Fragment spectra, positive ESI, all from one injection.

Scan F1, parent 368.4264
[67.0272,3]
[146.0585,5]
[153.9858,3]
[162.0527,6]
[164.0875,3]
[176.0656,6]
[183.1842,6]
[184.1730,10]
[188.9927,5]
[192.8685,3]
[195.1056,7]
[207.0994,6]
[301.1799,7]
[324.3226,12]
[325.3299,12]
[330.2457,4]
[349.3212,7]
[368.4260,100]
Tentative composition C25H54N+. A better scan would help confirm this. It comes off at 751 s.

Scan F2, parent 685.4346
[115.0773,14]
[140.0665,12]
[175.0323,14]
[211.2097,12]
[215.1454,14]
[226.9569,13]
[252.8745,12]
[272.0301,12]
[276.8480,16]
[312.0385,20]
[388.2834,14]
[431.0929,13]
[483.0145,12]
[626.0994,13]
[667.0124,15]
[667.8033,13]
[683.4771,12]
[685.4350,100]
Tentative composition C42H63NaO4P+. Another ion of the same compound would help confirm this. It comes off at 774 s.

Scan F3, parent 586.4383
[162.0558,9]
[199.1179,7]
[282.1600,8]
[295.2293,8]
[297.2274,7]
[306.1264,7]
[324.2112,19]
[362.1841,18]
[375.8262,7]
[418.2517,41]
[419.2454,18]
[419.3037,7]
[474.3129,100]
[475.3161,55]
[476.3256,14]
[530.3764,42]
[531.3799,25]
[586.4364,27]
Ion C36H61NO3P+, likely [M+H]+ of C36H60NO3P; structure open. Class: Benzene and substituted derivatives. It comes off at 708 s.
Ranked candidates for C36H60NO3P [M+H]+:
  11% CCCCN(CCCC)P(=O)(Oc1ccc(C(C)(C)C)cc1C(C)(C)C)Oc1ccc(C(C)(C)C)cc1C(C)(C)C (in silico)
  3% CC(C)(C)c1cc(C(C)(C)C)c(OP(N)(=O)Oc2c(C(C)(C)C)cc(C(C)(C)C)cc2C(C)(C)C)c(C(C)(C)C)c1 (in silico)
  86% none of these
Peaks:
  m/z 586.4364 precursor
  m/z 530.3764 C32H53NO3P+ (C4H8 lost)
  m/z 476.3256 C28H47NO3P+
  m/z 474.3129 C28H45NO3P+
  m/z 418.2517 C24H37NO3P+
  m/z 362.1841 C20H29NO3P+

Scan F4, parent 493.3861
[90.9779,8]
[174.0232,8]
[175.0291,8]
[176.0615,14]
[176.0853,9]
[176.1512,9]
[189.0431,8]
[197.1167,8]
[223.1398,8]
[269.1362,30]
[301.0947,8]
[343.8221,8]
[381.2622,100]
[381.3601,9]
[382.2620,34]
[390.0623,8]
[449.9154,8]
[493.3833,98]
Ion C28H54NaO5+, likely [M+Na]+ of C28H54O5; structure open. A better scan would help confirm this. It comes off at 684 s.
Ranked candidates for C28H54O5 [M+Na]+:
  17% 2-ethylhexyl 6-[6-(2-ethylhexoxy)-6-oxohexoxy]hexanoate, CCCCC(CC)COC(=O)CCCCCOCCCCCC(=O)OCC(CC)CCCC
  83% none of these
Peaks:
  m/z 493.3833 precursor
  m/z 381.2622 C20H38NaO5+
  m/z 197.1167 C11H17O3+

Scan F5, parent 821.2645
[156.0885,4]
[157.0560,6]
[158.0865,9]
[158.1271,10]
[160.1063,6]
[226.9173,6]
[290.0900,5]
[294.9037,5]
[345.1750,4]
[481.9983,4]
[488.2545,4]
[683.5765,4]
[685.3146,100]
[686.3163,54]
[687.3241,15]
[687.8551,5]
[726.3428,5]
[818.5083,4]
By mass alone: 160.1063 C6H14N3O2+, 158.1271 C7H16N3O+. It comes off at 782 s.

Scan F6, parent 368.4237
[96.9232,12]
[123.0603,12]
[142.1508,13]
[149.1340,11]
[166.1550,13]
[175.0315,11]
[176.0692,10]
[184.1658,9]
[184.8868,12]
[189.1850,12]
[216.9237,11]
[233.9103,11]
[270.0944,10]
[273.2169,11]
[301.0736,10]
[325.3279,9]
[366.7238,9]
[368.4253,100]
Tentative composition C25H54N+. A better scan would help confirm this. It comes off at 720 s.

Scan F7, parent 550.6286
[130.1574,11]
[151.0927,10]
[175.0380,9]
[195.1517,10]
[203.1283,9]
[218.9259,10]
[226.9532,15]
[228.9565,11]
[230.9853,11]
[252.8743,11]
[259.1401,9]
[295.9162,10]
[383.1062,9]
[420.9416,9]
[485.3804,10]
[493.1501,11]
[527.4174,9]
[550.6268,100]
Tentative composition C38H80N+. It comes off at 725 s.

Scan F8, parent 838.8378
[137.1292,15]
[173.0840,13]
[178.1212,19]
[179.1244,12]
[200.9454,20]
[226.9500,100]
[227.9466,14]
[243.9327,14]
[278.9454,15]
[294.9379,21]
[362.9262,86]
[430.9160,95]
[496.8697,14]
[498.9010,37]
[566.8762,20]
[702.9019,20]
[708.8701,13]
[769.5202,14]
Reads as salt cluster ion (C12H12O24Na13+). A better scan would help confirm this. It comes off at 793 s.

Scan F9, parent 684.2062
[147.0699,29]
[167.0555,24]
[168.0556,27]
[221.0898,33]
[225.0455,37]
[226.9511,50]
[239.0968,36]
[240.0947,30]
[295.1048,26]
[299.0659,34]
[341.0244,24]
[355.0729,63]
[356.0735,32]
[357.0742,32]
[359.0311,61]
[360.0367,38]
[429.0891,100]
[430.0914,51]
Likely siloxane background ion. A better scan would help confirm this. It comes off at 687 s.

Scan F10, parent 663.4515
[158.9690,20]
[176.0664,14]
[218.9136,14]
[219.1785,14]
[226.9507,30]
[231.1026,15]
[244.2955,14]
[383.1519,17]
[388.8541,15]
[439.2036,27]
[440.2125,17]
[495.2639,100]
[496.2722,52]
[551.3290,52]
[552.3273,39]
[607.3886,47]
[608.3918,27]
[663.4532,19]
Tentatively Tris(2,4-di-tert-butylphenyl)phosphate, CC(C)(C)c1ccc(OP(=O)(Oc2ccc(C(C)(C)C)cc2C(C)(C)C)Oc2ccc(C(C)(C)C)cc2C(C)(C)C)c(C(C)(C)C)c1 or a related isomer (C42H63O4P, [M+H]+). It comes off at 778 s.

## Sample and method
Study organism: Homo sapiens
Mass spectrometer: maXis
Preparation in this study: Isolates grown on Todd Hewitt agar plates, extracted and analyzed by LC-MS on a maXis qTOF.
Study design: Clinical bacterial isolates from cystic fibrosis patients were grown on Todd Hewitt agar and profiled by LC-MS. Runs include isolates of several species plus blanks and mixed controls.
Medium: Todd Hewitt agar
Material: clinical isolate from cystic fibrosis patient
Title: CF Strains Todd Hewitt Agar
Keywords: Cystic fibrosis, bacterial isolates
